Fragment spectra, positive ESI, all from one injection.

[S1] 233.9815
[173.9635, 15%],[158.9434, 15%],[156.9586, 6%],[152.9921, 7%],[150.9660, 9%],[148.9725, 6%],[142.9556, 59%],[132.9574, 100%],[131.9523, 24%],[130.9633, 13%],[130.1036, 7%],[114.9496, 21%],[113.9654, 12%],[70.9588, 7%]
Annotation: Likely inorganic or metal-containing ion. A better scan would help confirm this. Confidence 0.78. It comes off at 902 s.

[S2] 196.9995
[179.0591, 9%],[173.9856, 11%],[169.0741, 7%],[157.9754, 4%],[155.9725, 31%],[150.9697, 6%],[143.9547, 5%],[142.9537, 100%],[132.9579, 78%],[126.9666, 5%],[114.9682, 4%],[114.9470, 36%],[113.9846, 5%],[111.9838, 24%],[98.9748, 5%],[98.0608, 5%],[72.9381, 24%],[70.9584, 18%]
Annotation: Likely inorganic or metal-containing ion. Confidence 0.80. It comes off at 932 s.

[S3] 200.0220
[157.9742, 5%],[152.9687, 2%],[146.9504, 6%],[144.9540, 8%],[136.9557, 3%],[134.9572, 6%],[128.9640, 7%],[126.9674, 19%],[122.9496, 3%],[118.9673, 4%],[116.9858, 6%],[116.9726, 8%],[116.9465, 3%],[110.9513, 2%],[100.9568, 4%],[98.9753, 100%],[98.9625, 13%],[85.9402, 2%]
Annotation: Likely inorganic or metal-containing ion. Confidence 0.80. It comes off at 837 s.

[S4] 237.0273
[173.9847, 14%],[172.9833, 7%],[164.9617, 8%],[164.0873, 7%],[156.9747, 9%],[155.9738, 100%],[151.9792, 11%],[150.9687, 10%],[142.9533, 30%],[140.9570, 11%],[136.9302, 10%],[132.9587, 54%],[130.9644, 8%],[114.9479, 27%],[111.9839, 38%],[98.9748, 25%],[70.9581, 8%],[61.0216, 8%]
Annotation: Likely inorganic or metal-containing ion. Confidence 0.80. It comes off at 831 s.

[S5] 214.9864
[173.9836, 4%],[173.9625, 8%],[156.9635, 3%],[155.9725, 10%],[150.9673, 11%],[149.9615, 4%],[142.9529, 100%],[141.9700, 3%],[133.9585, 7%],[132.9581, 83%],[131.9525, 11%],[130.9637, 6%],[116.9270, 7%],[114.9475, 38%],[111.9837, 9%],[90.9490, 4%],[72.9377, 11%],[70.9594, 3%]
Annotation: Likely inorganic or metal-containing ion. Confidence 0.80. It comes off at 904 s.

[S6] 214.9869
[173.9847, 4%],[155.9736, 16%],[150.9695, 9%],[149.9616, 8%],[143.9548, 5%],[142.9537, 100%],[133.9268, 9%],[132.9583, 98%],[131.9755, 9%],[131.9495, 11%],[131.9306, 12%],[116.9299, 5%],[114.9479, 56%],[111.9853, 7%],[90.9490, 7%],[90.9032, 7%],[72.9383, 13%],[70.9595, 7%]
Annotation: Likely inorganic or metal-containing ion. Confidence 0.80. It comes off at 850 s.

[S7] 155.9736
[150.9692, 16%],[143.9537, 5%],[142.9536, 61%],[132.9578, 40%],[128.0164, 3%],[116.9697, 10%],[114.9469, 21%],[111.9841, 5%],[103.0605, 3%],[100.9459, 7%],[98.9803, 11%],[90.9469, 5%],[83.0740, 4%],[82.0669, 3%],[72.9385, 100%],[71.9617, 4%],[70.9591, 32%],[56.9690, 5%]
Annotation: Likely inorganic or metal-containing ion. Confidence 0.80. It comes off at 843 s.

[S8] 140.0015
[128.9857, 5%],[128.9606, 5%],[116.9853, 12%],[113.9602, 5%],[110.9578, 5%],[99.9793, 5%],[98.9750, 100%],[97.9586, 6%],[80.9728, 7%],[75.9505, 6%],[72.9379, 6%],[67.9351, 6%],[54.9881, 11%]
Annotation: Likely inorganic or metal-containing ion. A better scan would help confirm this. Confidence 0.76. It comes off at 832 s.

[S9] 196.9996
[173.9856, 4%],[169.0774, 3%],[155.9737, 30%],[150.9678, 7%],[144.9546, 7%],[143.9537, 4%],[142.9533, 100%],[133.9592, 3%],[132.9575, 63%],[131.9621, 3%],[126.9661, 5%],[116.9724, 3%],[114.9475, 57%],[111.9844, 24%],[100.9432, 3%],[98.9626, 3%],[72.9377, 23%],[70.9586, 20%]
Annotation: Likely inorganic or metal-containing ion. Confidence 0.80. It comes off at 842 s.

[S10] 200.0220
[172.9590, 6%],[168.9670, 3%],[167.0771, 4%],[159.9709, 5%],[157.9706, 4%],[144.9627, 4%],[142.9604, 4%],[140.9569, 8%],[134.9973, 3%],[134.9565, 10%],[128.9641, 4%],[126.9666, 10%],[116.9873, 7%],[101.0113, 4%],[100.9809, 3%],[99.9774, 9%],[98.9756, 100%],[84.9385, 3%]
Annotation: Likely inorganic or metal-containing ion. Confidence 0.80. It comes off at 924 s.

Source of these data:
Organism: Pseudomonas aeruginosa
Mass spectrometer: impact
Time: 72 h
Strain: PAO1
Medium: LB
Setting: static 24-well plate, 37 C
Title: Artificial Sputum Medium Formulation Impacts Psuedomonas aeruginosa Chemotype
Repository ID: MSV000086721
